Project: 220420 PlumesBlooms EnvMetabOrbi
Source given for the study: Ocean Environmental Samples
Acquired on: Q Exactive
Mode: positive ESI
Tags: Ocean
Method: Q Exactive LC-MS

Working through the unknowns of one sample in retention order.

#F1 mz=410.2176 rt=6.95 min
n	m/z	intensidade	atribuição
1	229.1230	25	C15H17O2+
2	243.1384	28	C16H19O2+
3	257.1174	28
4	271.1331	29
5	285.1486	31	C18H21O3+
6	289.1438	31	C17H21O4+
7	299.1280	31	C18H19O4+
8	299.1636	27	C19H23O3+
9	303.1594	33	C18H23O4+
10	313.1432	28	C19H21O4+ (loss of C2H11NO3)
11	313.1799	28	C20H25O3+ (loss of CH7NO4)
12	317.1384	50	C18H21O5+ (loss of C3H11NO2)
13	317.1752	27	C19H25O4+ (loss of C2H7NO3)
14	327.1595	30	C20H23O4+ (loss of CH9NO3)
15	331.1537	49	C19H23O5+ (loss of C2H9NO2)
16	331.1906	40	C20H27O4+ (loss of CH5NO3)
17	335.1490	33	C18H23O6+ (loss of C3H9NO)
18	341.1750	24
19	345.1331	41
20	345.1702	33	C20H25O5+ (loss of CH7NO2)
21	349.1647	52	C19H25O6+ (loss of C2H7NO)
22	359.1480	38
23	359.1859	56
24	363.1438	56
25	363.1814	30	C20H27O6+ (loss of CH5NO)
26	377.1589	100
27	377.1975	69
28	395.1698	74
What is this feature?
Likely formula C21H28O7 ([M+NH4]+, ion C21H32NO7+). This scan alone may not settle the call.

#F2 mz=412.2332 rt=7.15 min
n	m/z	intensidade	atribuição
1	107.0856	25	C8H11+
2	229.1225	25
3	243.1382	30
4	257.1181	26
5	271.1330	38
6	285.1485	34	C18H21O3+
7	289.1437	28
8	299.1279	31	C18H19O4+
9	299.1643	39	C19H23O3+
10	303.1592	32	C18H23O4+
11	313.1798	33	C20H25O3+ (loss of CH9NO4)
12	317.1383	57	C18H21O5+ (loss of C3H13NO2)
13	317.1750	37	C19H25O4+ (loss of C2H9NO3)
14	327.1592	37	C20H23O4+ (loss of CH11NO3)
15	331.1537	51	C19H23O5+ (loss of C2H11NO2)
16	331.1908	39	C20H27O4+ (loss of CH7NO3)
17	335.1488	39	C18H23O6+ (loss of C3H11NO)
18	345.1330	39
19	345.1701	39	C20H25O5+ (loss of CH9NO2)
20	349.1644	57	C19H25O6+ (loss of C2H9NO)
21	359.1478	33
22	359.1859	66	C21H27O5+ (loss of 2 H2O + NH3)
23	363.1436	72
24	363.1813	42	C20H27O6+ (loss of CH7NO)
25	377.1587	100
26	377.1973	78	C21H29O6+ (loss of H2O + NH3)
27	395.1692	74
28	395.2090	32
Which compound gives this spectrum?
Likely formula C21H30O7 ([M+NH4]+, ion C21H34NO7+).

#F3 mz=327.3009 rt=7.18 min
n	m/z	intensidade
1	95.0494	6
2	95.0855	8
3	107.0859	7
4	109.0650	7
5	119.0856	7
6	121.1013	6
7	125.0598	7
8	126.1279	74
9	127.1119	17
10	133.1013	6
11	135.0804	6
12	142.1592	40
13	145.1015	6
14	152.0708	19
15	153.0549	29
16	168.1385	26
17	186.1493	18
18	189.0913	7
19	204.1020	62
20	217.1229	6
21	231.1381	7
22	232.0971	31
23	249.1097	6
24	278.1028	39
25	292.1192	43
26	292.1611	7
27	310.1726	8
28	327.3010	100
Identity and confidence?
Ion formula probably C19H39N2O2+. This scan alone may not settle the call.
